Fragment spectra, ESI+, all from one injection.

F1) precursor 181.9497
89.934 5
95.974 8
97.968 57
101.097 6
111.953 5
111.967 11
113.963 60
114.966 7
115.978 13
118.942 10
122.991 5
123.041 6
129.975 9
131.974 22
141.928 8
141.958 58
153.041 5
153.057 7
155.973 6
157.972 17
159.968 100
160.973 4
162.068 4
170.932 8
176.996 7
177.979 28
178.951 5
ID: Likely inorganic or metal-containing ion. Confidence 0.80. tR 681 s.

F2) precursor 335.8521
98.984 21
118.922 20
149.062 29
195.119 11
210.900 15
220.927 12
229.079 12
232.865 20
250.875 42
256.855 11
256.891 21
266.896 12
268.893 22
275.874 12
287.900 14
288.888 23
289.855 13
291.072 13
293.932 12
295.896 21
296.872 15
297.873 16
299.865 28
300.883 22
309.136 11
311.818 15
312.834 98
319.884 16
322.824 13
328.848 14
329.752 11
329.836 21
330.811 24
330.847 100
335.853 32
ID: Likely inorganic or metal-containing ion. Confidence 0.65. tR 677 s.

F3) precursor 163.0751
81.034 7 C5H5O+ loss of C5H6O
84.963 7
96.992 5
99.044 5 C5H7O2+ loss of C5H4
105.034 62 C7H5O+ loss of C3H6O
106.992 5
116.946 5
118.940 7
120.091 6
132.952 4
133.959 7
139.029 3
139.960 7
140.982 4
141.974 7
145.014 4
147.981 7
148.973 6
154.982 5
155.895 5
156.973 7
160.078 5
163.076 100 C10H11O2+ (precursor)
ID: C10H11O2+; most likely C10H10O2 as [M+H]+. No structure assigned. Confidence 0.79. tR 679 s.
Chance of each structure for C10H10O2 [M+H]+: Benzoylacetone, CC(=O)CC(=O)c1ccccc1, p=21% | Allyl benzoate, C=CCOC(=O)c1ccccc1, p=10% | 1-(7-methoxycyclohepta-1,3,4,6-tetraen-1-yl)ethanone, COC1=CC=C=CC=C1C(C)=O, p=5% | none of these, p=64%

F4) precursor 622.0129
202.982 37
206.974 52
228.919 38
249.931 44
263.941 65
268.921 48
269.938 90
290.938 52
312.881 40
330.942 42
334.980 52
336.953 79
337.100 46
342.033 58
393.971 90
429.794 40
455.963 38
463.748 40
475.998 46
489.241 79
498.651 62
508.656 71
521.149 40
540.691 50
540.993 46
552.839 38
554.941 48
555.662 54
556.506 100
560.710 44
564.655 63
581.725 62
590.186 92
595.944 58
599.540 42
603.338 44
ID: Likely inorganic or metal-containing ion. Confidence 0.65. tR 688 s.

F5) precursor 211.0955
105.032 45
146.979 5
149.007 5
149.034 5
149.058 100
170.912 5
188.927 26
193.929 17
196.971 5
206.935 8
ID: The ion is C11H15O4+. This scan alone may not settle the call. tR 682 s.

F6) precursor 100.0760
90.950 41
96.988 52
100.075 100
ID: Ion formula probably C5H10NO+. This scan alone may not settle the call. tR 690 s.

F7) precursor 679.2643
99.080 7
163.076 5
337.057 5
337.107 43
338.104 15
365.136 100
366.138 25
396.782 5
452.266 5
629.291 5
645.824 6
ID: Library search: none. Tentative formulas, best first: C39H39N2O9+ 0.10. tR 700 s.

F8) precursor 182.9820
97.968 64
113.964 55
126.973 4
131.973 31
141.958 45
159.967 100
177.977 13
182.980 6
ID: Likely inorganic or metal-containing ion. Confidence 0.80. tR 694 s.

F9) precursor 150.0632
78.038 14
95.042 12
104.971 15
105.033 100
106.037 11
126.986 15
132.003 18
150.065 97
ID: The ion is C9H9O2+. The selected precursor is its M+1 isotope peak. Confidence 0.94. tR 704 s.

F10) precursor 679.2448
91.053 8
105.031 14 C5H3N3+•
161.049 7 C4H9N4OS+
191.965 9
262.883 10
314.881 6
326.883 6
337.102 40
338.091 6
338.107 8
365.075 12
365.134 100
366.152 18
367.149 5
391.092 6
425.776 8
425.925 6
435.979 6
436.211 14
460.925 7
478.459 5
493.954 9
522.794 8
529.551 9
536.407 6
538.718 7
542.682 9
544.243 9 C32H30N7O2+
564.733 6
572.895 10
580.711 6
580.895 6
592.976 8
603.873 8
607.814 7
614.277 6
ID: C35H35N8O5S+; most likely C35H34N8O5S as [M+H]+. No structure assigned. Confidence 0.80. tR 692 s.
Chance of each structure for C35H34N8O5S [M+H]+: [C-]#[N+]C(=Cc1cc2c(s1)-c1ccc(N(C)CCOC(=O)NCc3ccc(COc4nc(N)nc5nc[nH]c45)cc3)cc1C2(C)C)C(=O)OC, p=20% | COC(=O)C(C#N)=Cc1cc2c(s1)-c1ccc(N(C)CCOC(=O)NCc3ccc(COc4nc(N)nc5nc[nH]c45)cc3)cc1C2(C)C, p=11% | none of these, p=69%

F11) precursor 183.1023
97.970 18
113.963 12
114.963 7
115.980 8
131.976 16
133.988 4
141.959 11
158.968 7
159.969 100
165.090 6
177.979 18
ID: Likely inorganic or metal-containing ion. Confidence 0.80. tR 709 s.

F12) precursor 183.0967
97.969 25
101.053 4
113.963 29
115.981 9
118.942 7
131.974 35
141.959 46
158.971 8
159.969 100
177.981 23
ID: Likely inorganic or metal-containing ion. Confidence 0.80. tR 692 s.

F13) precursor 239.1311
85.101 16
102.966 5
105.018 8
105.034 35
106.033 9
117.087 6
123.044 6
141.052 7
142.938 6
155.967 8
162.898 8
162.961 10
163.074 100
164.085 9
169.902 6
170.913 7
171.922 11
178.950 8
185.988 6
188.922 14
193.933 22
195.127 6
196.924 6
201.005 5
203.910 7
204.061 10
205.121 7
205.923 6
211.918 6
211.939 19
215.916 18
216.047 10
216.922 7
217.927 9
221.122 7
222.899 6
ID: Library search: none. No confident formula. Small ions: 85.101 C6H13+. tR 697 s.

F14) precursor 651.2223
149.058 15 C7H10NaO2+
164.921 5
171.077 8 C10H12NaO+
313.118 11 C20H18NaO2+
337.102 100
338.111 30 C18H19NaO5+•
357.828 6
368.784 9
374.859 7
424.779 9
430.891 6
450.808 5
455.674 10
479.730 7
481.080 5
507.699 10
510.736 5
516.272 7
519.869 7
521.166 7
540.749 7
553.779 6
554.766 6
570.273 9
595.758 10
596.193 7
596.767 6
601.864 8
603.997 9
609.307 6
630.669 8
636.684 5
641.102 11
643.706 11
ID: The ion is C36H36NaO10+. This scan alone may not settle the call. Confidence 0.96. tR 686 s.

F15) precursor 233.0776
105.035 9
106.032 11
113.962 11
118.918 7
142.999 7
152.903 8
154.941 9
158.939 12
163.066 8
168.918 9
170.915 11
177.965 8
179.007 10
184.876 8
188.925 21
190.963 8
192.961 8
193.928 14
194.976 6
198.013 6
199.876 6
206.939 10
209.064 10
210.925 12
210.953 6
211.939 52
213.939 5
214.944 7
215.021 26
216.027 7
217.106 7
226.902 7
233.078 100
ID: Ion formula probably C11H14NaO4+. This ion alone may not settle the call. Some main peaks are unassigned, so the spectrum may be mixed. tR 681 s.

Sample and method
Organism or sample type: Homo sapiens
Acquired on: maXis
Material: feces
Project: Danone fermentation study
Tags: fecal, fermentation, fermented foods
Accession: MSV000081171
